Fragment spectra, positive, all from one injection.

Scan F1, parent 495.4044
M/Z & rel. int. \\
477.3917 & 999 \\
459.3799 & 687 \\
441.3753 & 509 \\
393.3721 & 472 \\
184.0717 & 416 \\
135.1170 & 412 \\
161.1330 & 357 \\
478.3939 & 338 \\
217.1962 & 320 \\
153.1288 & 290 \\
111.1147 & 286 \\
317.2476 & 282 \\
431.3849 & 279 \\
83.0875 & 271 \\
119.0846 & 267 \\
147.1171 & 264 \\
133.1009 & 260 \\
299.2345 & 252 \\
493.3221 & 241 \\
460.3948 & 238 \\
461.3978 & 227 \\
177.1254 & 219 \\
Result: Fragments with one fitting formula: 161.1330 C12H17+, 147.1171 C11H15+, 135.1170 C10H15+, 133.1009 C10H13+. Formula: undetermined. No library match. Retention time: 10.6 min.

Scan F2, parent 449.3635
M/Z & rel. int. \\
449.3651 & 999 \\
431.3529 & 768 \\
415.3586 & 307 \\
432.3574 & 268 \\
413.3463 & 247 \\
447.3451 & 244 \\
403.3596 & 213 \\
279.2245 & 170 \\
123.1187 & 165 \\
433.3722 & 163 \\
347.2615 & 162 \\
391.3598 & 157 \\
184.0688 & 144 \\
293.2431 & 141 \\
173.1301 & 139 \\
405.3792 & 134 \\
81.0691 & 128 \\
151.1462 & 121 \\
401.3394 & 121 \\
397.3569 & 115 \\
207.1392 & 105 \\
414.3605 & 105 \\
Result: Ion formula C28H49O4+; adduct and structure open. Retention time: 10.5 min.

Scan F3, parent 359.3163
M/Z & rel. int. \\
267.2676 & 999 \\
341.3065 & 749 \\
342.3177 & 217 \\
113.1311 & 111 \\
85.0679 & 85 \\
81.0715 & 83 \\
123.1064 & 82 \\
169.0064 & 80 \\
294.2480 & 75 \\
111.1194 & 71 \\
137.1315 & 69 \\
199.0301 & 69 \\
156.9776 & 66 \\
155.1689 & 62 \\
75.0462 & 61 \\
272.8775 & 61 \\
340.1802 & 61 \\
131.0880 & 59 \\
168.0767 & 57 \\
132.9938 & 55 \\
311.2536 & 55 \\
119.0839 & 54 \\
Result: Probably MG 18:0, C21H42O4, as [M+H]+. Retention time: 10.4 min.
Peak assignments: 341.3065 = C21H41O3+; 267.2676 = C18H35O+

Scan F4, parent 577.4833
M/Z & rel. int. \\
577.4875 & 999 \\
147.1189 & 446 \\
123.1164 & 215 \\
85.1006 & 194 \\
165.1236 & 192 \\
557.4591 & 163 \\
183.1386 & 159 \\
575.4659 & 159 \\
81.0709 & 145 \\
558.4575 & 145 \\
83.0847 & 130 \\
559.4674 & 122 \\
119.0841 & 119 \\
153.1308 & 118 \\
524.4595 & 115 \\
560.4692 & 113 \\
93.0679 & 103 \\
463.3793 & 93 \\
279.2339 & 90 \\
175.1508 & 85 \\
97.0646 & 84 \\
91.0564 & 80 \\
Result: Best ion formula, uncertain: C36H65O5+. Retention time: 10.7 min.

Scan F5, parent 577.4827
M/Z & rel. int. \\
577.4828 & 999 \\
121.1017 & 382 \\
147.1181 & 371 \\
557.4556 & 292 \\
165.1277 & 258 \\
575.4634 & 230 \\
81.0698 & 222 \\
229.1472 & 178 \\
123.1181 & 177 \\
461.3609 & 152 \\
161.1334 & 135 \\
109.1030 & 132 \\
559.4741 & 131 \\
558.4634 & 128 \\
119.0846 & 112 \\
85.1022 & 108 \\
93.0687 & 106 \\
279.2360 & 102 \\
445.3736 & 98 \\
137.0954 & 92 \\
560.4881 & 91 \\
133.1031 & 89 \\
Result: Best ion formula, uncertain: C36H65O5+. Retention time: 10.6 min.

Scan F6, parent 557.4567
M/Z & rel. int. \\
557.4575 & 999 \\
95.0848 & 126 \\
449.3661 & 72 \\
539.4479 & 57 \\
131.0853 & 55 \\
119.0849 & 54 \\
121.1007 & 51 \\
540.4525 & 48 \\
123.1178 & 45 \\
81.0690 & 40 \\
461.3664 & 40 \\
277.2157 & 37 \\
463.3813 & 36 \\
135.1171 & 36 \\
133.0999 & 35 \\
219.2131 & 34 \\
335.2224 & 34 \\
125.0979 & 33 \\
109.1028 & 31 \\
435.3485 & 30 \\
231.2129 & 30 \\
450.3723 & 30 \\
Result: Best ion formula, uncertain: C36H61O4+. Retention time: 10.5 min.
Peak assignments: 557.4575 = C36H61O4+ precursor; 540.4525 = C36H60O3+•; 539.4479 = C36H59O3+; 463.3813 = C29H51O4+; 435.3485 = C27H47O4+; 335.2224 = C20H31O4+; 277.2157 = C18H29O2+; 135.1171 = C10H15+; 131.0853 = C10H11+; 123.1178 = C9H15+; 121.1007 = C9H13+; 119.0849 = C9H11+; 95.0848 = C7H11+

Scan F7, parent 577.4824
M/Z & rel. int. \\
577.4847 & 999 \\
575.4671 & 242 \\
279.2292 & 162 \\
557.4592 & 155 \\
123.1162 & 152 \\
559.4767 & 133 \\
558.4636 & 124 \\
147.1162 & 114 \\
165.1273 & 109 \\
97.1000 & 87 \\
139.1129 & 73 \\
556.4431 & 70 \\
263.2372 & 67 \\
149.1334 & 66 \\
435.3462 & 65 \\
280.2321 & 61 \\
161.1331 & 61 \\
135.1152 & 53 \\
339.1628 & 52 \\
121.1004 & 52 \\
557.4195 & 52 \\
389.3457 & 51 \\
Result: Best ion formula, uncertain: C36H65O5+. Retention time: 10.6 min.

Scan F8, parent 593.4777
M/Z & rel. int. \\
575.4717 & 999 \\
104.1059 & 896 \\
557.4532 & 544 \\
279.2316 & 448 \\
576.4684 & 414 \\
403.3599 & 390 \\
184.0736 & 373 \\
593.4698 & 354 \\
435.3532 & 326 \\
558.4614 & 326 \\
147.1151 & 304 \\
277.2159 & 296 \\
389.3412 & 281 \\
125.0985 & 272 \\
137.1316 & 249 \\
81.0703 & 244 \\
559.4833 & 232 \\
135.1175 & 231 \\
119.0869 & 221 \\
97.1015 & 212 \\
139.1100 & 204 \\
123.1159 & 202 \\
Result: Fragments with one fitting formula: 135.1175 C10H15+, 97.1015 C7H13+, 81.0703 C6H9+. Formula: undetermined. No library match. Retention time: 10.7 min.

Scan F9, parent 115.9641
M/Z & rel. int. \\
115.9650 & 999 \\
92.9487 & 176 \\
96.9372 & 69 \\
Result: Reads as inorganic or metal-containing ion. This scan alone may not settle the call. Retention time: 10.5 min.

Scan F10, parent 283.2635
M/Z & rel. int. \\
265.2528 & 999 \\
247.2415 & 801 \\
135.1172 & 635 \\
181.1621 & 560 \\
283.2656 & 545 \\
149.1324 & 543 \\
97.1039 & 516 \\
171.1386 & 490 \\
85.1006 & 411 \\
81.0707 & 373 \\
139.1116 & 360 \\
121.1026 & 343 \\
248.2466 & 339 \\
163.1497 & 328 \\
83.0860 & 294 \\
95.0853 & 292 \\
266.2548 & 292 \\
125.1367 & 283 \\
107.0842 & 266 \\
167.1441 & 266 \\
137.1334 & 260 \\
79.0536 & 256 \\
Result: Losses from the precursor: H2O to 265.2528, 2 H2O to 247.2415. Ranked ion formulas (unconfirmed): C18H35O2+ (score 0.94, explains 63%). The first would be C18H34O2 as [M+H]+. If C18H35O2+: main product ions: 265.2528 C18H33O+, 247.2415 C18H31+, 171.1386 C10H19O2+, 167.1441 C11H19O+, 149.1324 C11H17+, 139.1116 C9H15O+, 137.1334 C10H17+, 135.1172 C10H15+, 95.0853 C7H11+, 85.1006 C6H13+, 83.0860 C6H11+, 81.0707 C6H9+, 79.0536 C6H7+. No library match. Retention time: 10.4 min.

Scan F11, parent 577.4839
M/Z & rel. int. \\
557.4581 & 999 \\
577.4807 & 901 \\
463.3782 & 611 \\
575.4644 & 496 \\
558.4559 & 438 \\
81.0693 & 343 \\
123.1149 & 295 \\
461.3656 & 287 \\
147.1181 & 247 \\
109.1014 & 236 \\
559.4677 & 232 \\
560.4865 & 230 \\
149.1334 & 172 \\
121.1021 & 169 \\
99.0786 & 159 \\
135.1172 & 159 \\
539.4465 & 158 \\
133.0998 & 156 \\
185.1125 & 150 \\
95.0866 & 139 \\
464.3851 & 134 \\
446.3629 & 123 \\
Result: Best ion formula, uncertain: C36H65O5+. Retention time: 10.5 min.

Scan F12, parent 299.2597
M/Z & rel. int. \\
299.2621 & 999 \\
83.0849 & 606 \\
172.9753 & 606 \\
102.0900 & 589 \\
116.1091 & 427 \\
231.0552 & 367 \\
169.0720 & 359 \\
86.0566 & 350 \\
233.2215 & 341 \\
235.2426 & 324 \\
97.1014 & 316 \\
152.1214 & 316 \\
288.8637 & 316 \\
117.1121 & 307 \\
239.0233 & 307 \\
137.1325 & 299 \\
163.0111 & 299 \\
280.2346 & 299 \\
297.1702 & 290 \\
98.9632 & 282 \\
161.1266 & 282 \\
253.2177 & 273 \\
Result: Best ion formula, uncertain: C18H35O3+. This scan alone may not settle the call. Retention time: 10.6 min.

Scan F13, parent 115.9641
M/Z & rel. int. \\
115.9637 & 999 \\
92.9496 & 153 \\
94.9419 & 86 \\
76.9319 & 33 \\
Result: Reads as inorganic or metal-containing ion. This scan alone may not settle the call. Retention time: 10.5 min.

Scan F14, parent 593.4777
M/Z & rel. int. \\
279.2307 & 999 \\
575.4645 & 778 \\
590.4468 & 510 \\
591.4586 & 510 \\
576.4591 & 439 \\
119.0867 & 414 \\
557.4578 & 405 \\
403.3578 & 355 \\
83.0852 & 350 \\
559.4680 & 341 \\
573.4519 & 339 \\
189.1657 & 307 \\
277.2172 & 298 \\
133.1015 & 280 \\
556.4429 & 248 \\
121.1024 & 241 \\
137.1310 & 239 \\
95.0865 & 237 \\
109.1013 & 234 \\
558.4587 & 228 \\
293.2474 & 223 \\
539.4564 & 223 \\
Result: Best ion formula, uncertain: C36H65O6+. Retention time: 10.5 min.

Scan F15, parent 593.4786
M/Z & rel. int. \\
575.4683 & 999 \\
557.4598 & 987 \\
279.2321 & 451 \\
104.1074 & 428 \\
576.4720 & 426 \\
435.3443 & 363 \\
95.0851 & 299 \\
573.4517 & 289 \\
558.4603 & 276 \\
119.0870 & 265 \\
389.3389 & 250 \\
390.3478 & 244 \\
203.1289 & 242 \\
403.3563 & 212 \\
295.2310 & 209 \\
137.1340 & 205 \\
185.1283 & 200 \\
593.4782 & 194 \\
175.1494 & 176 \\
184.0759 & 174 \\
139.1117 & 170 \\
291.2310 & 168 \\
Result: Ion formula C36H65O6+; adduct and structure open. This scan alone may not settle the call. Retention time: 10.6 min.

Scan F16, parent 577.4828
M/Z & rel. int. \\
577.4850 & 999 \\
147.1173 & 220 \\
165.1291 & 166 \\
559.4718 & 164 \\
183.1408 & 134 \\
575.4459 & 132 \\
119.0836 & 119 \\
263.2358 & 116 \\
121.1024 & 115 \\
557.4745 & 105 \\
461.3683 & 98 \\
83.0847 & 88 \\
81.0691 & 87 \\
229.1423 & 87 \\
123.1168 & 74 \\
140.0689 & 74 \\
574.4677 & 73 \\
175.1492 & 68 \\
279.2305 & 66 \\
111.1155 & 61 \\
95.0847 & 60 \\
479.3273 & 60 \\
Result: Best ion formula, uncertain: C36H65O5+. Retention time: 10.4 min.

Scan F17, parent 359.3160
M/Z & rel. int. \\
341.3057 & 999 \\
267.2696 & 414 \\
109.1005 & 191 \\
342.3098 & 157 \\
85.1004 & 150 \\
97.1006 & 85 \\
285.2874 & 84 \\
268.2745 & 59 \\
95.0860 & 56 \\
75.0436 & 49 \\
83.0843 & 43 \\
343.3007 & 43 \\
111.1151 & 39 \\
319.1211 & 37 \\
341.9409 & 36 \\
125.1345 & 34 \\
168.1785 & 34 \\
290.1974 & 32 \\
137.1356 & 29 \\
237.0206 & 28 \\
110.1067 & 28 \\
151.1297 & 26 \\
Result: A weak lead: MG 18:0, C21H42O4, [M+H]+. This scan alone may not settle the call. Retention time: 10.4 min.
Peak assignments: 341.3057 = C21H41O3+; 267.2696 = C18H35O+; 109.1005 = C8H13+; 97.1006 = C7H13+; 95.0860 = C7H11+; 85.1004 = C6H13+; 75.0436 = C3H7O2+

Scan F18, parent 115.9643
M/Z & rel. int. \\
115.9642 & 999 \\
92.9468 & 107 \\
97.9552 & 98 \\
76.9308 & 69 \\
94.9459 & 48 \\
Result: Reads as inorganic or metal-containing ion. Retention time: 10.5 min.

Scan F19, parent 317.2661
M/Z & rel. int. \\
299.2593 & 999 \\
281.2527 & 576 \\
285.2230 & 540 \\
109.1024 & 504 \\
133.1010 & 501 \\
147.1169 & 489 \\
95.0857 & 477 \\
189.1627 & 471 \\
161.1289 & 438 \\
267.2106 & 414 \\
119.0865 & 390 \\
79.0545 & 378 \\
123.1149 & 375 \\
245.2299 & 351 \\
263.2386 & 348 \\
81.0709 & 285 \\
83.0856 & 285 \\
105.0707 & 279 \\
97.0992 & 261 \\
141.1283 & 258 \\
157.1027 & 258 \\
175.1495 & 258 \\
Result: Fragments with one fitting formula: 105.0707 C8H9+, 95.0857 C7H11+, 83.0856 C6H11+, 81.0709 C6H9+, 79.0545 C6H7+. Formula: undetermined. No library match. Retention time: 10.4 min.

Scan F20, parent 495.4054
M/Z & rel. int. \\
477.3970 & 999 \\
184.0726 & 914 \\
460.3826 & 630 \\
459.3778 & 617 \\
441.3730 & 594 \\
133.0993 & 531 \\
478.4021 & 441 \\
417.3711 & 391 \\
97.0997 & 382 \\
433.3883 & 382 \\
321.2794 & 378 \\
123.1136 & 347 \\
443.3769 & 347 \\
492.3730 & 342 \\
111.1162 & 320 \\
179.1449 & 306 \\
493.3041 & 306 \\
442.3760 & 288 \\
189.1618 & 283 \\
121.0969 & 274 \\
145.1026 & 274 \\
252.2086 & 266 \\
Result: Losses from the precursor: H2O to 477.3970, 3 H2O to 441.3730. Fragments with one fitting formula: 121.0969 C4H13N2O2+, 111.1162 C8H15+. Formula: undetermined. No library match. Retention time: 10.6 min.

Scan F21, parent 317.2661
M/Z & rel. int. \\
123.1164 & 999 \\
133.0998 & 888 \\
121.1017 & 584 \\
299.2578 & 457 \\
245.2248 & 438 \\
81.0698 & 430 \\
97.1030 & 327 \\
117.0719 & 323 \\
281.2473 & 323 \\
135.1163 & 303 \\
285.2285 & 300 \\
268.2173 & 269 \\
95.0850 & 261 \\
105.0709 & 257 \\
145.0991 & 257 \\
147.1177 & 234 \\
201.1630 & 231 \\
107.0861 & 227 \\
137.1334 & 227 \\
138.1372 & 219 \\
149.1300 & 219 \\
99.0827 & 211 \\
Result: Fragments with one fitting formula: 107.0861 C8H11+, 105.0709 C8H9+, 95.0850 C7H11+, 81.0698 C6H9+. Formula: undetermined. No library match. Retention time: 10.4 min.

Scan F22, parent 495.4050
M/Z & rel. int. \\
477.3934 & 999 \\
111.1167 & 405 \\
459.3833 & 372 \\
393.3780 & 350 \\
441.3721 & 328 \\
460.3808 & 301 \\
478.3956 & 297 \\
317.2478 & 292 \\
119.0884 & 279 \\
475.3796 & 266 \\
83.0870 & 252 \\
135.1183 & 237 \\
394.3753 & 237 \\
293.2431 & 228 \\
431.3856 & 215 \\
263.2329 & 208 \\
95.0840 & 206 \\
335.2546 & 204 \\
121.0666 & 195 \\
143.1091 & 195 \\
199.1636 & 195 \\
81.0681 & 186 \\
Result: Best ion formula, uncertain: C30H55O5+. Retention time: 10.6 min.

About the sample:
Organism: Homo sapiens
Mass spectrometer: maXis 4G
Preparation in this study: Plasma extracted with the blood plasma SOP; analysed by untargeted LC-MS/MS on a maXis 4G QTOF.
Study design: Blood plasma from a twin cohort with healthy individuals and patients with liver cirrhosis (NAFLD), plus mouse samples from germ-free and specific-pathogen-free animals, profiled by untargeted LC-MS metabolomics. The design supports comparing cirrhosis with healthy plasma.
Clinical group: healthy
Material: blood plasma
Title: Nobel twin study blood plasma
Keywords: blood, serum, twins, NAFLD, Cirrhosis
Repository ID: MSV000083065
